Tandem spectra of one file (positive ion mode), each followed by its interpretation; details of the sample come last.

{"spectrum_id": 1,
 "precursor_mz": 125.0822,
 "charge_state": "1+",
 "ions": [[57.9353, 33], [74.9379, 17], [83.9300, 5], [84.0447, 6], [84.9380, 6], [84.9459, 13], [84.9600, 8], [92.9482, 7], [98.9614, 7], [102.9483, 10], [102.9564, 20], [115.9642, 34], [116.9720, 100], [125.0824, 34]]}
Best ion formula, uncertain: C5H9N4+. Some main peaks are unassigned, so the spectrum may be mixed. It comes off at 8.6 min.

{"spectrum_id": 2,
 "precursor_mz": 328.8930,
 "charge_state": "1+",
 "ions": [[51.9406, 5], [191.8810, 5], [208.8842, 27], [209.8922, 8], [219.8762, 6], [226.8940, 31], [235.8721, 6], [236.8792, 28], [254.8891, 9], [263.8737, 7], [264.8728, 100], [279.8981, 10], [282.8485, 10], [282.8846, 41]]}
Likely inorganic or metal-containing ion. (p = 0.80). It comes off at 11.9 min.

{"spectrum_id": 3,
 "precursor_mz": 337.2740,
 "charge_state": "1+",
 "ions": [[55.0547, 24, "C4H7+"], [57.0340, 26, "C3H5O+"], [67.0548, 48, "C5H7+"], [69.0702, 43, "C5H9+"], [81.0702, 62, "C6H9+"], [83.0859, 43, "C6H11+"], [95.0856, 58, "C7H11+"], [97.1014, 27, "C7H13+"], [107.0859, 24, "C8H11+"], [109.1013, 34, "C8H13+"], [123.1171, 13, "C9H15+"], [135.1170, 23, "C10H15+"], [218.8689, 14], [337.2741, 100, "precursor"]]}
A weak lead: MG 18:2, C21H38O4, [M+H-H2O]+. (p = 0.69). It comes off at 8.6 min.

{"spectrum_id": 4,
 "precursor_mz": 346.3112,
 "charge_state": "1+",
 "ions": [[57.0704, 24, "C4H9+"], [71.0860, 15, "C5H11+"], [136.0760, 100, "C8H10NO+"], [171.8608, 7], [346.3127, 28, "precursor"]]}
Likely formula C23H39NO ([M+H]+, ion C23H40NO+). (p = 0.74). It comes off at 8.5 min.
Possible structures for C23H39NO [M+H]+ (probability): 1-[4-(pentadecylamino)phenyl]ethanone, CCCCCCCCCCCCCCCNc1ccc(C(C)=O)cc1, p=0.33; N-(4-pentadecylphenyl)acetamide, CCCCCCCCCCCCCCCc1ccc(NC(C)=O)cc1, p=0.08; not listed, p=0.59

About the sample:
Species: Mus musculus
Instrument: Q Exactive
Sample metadata: material: uterus; method: C18 reverse phase, positive ESI, Q Exactive; sex: female; extract: methanol-water (1:1)
Project: ABX 3D Mouse Plates 17-21
Repository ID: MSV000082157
